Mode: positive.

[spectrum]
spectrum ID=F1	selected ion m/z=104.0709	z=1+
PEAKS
58.066 : 100 = C3H8N+ (loss of CH2O2)
104.071 : 97 = C4H10NO2+ (precursor)
86.061 : 68 = C4H8NO+ (loss of H2O)
62.930 : 25
57.034 : 23 = C3H5O+ (loss of CH5NO)
Call: Tentatively 3-aminoisobutanoic acid, CC(CN)C(=O)O or a related isomer (C4H9NO2, [M+H]+). Confidence 0.57. RT = 13.7 min Collision energy 35.
Ranked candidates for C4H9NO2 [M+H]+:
  3-aminoisobutanoic acid, CC(CN)C(=O)O, p=35%
  other, p=65%

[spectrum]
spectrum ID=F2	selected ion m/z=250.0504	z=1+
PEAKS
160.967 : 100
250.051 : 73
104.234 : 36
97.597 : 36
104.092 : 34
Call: Composition C7H17KNO4S+; not identified further. This ion alone may not settle the call. RT = 13.7 min Collision energy 35.

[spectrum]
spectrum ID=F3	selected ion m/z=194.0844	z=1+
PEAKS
194.085 : 100 = C7H16NO3S+ (precursor)
72.081 : 92 = C4H10N+ (loss of C3H6O3S)
123.011 : 28 = C3H7O3S+ (loss of C4H9N)
147.080 : 15
164.038 : 9 = C5H10NO3S+ (loss of C2H6)
135.044 : 8
71.074 : 6
148.112 : 5
144.977 : 4
141.022 : 4
154.902 : 4
74.049 : 4
Call: Ion formula probably C7H16NO3S+. Confidence 0.77. RT = 13.7 min Collision energy 35.

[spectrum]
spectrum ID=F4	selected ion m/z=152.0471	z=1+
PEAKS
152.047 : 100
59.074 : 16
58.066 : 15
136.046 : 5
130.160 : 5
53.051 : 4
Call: Small ions: 58.066 C3H8N+. Candidate ion formulas, none certain: C4H11NO3P+, score 0.10. RT = 13.9 min Collision energy 35.

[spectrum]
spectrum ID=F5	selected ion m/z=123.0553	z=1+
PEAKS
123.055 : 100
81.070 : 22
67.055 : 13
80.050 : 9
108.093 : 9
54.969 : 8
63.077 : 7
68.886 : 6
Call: Composition C6H7N2O+; not identified further. A better scan would help confirm this. The spectrum may be mixed. RT = 13.9 min Collision energy 35.

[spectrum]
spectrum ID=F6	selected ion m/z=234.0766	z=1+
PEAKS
144.993 : 100 = C3H6NaO3S+ (loss of C4H11NO)
234.077 : 35 = C7H17NNaO4S+ (precursor)
186.020 : 21
112.074 : 21 = C4H11NNaO+ (loss of C3H6O3S)
163.005 : 3
193.096 : 3
93.004 : 2
65.887 : 2
Call: [M+Na]+ of C7H17NO4S; best candidate, uncertain: C[N+](C)(CCO)CCCS(=O)(=O)[O-]. Class: Organic sulfonic acids and derivatives. Confidence 0.53. RT = 14.0 min Collision energy 35.
Ranked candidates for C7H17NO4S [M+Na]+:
  C[N+](C)(CCO)CCCS(=O)(=O)[O-], p=53%
  other, p=47%

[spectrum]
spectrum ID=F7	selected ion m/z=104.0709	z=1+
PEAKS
58.066 : 100 = C3H8N+ (loss of CH2O2)
104.071 : 84 = C4H10NO2+ (precursor)
86.060 : 61 = C4H8NO+ (loss of H2O)
62.930 : 46
78.982 : 18
Call: Ion formula probably C4H10NO2+. Confidence 0.76. RT = 14.1 min Collision energy 35.

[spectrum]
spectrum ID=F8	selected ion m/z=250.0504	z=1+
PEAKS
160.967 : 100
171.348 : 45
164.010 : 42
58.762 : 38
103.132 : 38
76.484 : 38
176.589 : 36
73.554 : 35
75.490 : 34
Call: Composition C7H17KNO4S+; not identified further. This ion alone may not settle the call. Much of the strong signal is not assigned to this ion. RT = 14.1 min Collision energy 35.

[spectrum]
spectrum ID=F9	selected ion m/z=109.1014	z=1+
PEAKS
67.055 : 100 = C5H7+ (loss of C3H6)
109.101 : 88 = C8H13+ (precursor)
81.071 : 20 = C6H9+ (loss of C2H4)
86.049 : 9
Call: Composition C8H13+; not identified further. A better scan would help confirm this. Confidence 0.97. RT = 14.1 min Collision energy 35.

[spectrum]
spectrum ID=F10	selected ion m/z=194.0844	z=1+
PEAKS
72.081 : 100 = C4H10N+ (loss of C3H6O3S)
194.084 : 83 = C7H16NO3S+ (precursor)
123.011 : 24 = C3H7O3S+ (loss of C4H9N)
147.081 : 14
164.038 : 10 = C5H10NO3S+ (loss of C2H6)
71.074 : 9
148.112 : 7
135.044 : 4
188.027 : 4
59.050 : 3
93.922 : 3
117.137 : 3
Call: Ion formula probably C7H16NO3S+. Confidence 0.77. RT = 14.1 min Collision energy 35.

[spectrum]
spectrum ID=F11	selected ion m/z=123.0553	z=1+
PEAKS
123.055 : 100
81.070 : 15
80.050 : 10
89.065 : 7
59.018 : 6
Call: Ion formula probably C6H7N2O+. The spectrum may be mixed. RT = 14.3 min Collision energy 35.

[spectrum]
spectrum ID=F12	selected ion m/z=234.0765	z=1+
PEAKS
144.993 : 100 = C3H6NaO3S+ (loss of C4H11NO)
234.076 : 36 = C7H17NNaO4S+ (precursor)
186.019 : 22
112.074 : 19 = C4H11NNaO+ (loss of C3H6O3S)
71.978 : 2
153.100 : 2
168.810 : 2
123.942 : 2
Call: [M+Na]+ of C7H17NO4S; best candidate, uncertain: C[N+](C)(CCO)CCCS(=O)(=O)[O-]. Confidence 0.52. RT = 14.4 min Collision energy 35.
Ranked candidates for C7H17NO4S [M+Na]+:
  C[N+](C)(CCO)CCCS(=O)(=O)[O-], p=52%
  other, p=48%

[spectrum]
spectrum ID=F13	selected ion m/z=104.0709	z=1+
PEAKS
58.066 : 100 = C3H8N+ (loss of CH2O2)
104.071 : 67 = C4H10NO2+ (precursor)
86.060 : 55 = C4H8NO+ (loss of H2O)
62.930 : 45
83.979 : 22
60.081 : 22 = C3H10N+ (loss of CO2)
98.015 : 21
57.034 : 19 = C3H5O+ (loss of CH5NO)
Call: C4H10NO2+; most likely C4H9NO2 as [M+H]+. No structure assigned. A better scan would help confirm this. Confidence 0.72. RT = 14.5 min Collision energy 35.
Ranked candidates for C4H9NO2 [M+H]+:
  3-aminoisobutanoic acid, CC(CN)C(=O)O, p=10%
  other, p=90%

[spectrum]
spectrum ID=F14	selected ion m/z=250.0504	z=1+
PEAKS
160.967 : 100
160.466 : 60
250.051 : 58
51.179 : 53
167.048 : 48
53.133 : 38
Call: Composition C7H17KNO4S+; not identified further. This ion alone may not settle the call. RT = 14.5 min Collision energy 35.

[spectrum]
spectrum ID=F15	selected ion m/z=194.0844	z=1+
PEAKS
72.081 : 100 = C4H10N+ (loss of C3H6O3S)
194.085 : 96 = C7H16NO3S+ (precursor)
123.011 : 28 = C3H7O3S+ (loss of C4H9N)
164.038 : 10 = C5H10NO3S+ (loss of C2H6)
71.073 : 8
148.112 : 7
147.081 : 5
101.894 : 4
141.021 : 4
113.022 : 4
79.069 : 4
146.019 : 3
Call: Ion formula probably C7H16NO3S+. Confidence 0.77. RT = 14.5 min Collision energy 35.

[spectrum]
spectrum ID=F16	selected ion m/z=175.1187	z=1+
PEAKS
70.066 : 100 = C4H8N+ (loss of C2H7N3O2)
116.071 : 82 = C5H10NO2+ (loss of CH5N3)
175.120 : 64 = C6H15N4O2+ (precursor)
60.056 : 62
88.022 : 40
130.032 : 30
130.097 : 25 = C5H12N3O+ (loss of CH3NO)
70.928 : 20
Call: [M+H]+ of C6H14N4O2; best candidate, uncertain: Arginine, NC(N)=NCCCC(N)C(=O)O. Confidence 0.69. RT = 14.7 min Collision energy 35.
Ranked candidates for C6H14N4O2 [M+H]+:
  Arginine, NC(N)=NCCCC(N)C(=O)O, p=69%
  other, p=31%

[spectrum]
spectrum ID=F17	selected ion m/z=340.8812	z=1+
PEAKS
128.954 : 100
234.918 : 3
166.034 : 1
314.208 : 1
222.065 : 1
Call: Reads as inorganic or metal-containing ion. Confidence 0.65. RT = 14.7 min Collision energy 35.

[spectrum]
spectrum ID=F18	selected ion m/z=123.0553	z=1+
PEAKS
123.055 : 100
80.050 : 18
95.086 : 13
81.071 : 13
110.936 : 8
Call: Ion formula probably C6H7N2O+. The spectrum may be mixed. RT = 14.7 min Collision energy 35.

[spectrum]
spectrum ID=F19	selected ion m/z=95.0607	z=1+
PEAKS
95.061 : 100 = C5H7N2+ (precursor)
68.050 : 16 = C4H6N+ (loss of HCN)
67.055 : 8
93.070 : 2
54.035 : 2 = C3H4N+ (loss of C2H3N)
55.055 : 1 = C4H7+ (loss of CN2)
Call: C5H7N2+; most likely C5H6N2 as [M+H]+. No structure assigned. Confidence 0.75. RT = 14.7 min Collision energy 35.
Ranked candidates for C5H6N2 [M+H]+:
  2-methylpyrazine, Cc1cnccn1, p=18%
  1-Vinylimidazole, C=Cn1ccnc1, p=7%
  other, p=75%

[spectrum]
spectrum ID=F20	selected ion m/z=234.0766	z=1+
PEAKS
144.993 : 100 = C3H6NaO3S+ (loss of C4H11NO)
234.076 : 34 = C7H17NNaO4S+ (precursor)
186.019 : 25
112.073 : 20 = C4H11NNaO+ (loss of C3H6O3S)
128.954 : 5
213.960 : 3
100.899 : 3
65.967 : 3
74.003 : 3
Call: [M+Na]+ of C7H17NO4S; best candidate, uncertain: C[N+](C)(CCO)CCCS(=O)(=O)[O-]. Confidence 0.52. RT = 14.8 min Collision energy 35.
Ranked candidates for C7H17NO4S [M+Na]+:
  C[N+](C)(CCO)CCCS(=O)(=O)[O-], p=52%
  other, p=48%

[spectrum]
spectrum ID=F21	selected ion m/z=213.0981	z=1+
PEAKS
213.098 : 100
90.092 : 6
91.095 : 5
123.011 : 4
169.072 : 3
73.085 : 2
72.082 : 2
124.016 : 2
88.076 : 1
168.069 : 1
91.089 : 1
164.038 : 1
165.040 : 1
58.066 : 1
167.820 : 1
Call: Composition C7H18NO4S+; not identified further. What was isolated is the M+1 isotope of that ion. Confidence 0.98. RT = 14.9 min Collision energy 35.

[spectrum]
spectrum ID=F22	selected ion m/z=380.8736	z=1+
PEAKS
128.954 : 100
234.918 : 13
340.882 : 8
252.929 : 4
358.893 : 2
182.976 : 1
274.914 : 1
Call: Reads as inorganic or metal-containing ion. Confidence 0.80. RT = 14.9 min Collision energy 35.

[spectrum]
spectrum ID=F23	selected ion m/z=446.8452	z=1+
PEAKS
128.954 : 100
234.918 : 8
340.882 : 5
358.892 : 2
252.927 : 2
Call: Reads as inorganic or metal-containing ion. Confidence 0.80. RT = 14.9 min Collision energy 35.

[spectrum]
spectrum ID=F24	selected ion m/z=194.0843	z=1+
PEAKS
194.085 : 100 = C7H16NO3S+ (precursor)
72.081 : 89 = C4H10N+ (loss of C3H6O3S)
123.011 : 32 = C3H7O3S+ (loss of C4H9N)
164.038 : 10 = C5H10NO3S+ (loss of C2H6)
147.080 : 9
71.074 : 8
135.044 : 7
Call: Ion formula probably C7H16NO3S+. Confidence 0.77. RT = 14.9 min Collision energy 35.

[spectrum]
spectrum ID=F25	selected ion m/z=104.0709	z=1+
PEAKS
104.071 : 100 = C4H10NO2+ (precursor)
58.066 : 91 = C3H8N+ (loss of CH2O2)
86.061 : 90 = C4H8NO+ (loss of H2O)
62.930 : 47
60.081 : 24 = C3H10N+ (loss of CO2)
56.913 : 21
Call: Ion formula probably C4H10NO2+. Confidence 0.90. RT = 15.0 min Collision energy 35.

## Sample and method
Organism: Mus musculus
MS platform: Thermo Q Exactive Orbitrap
Method: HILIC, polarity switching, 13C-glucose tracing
Material: placenta
Genotype: wild type
Sample: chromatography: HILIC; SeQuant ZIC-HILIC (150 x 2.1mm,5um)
Data set: Atlas of fetal metabolism during mid-to-late gestation and diabetic pregnancy. Dynamic Labelling experiment.
Accession: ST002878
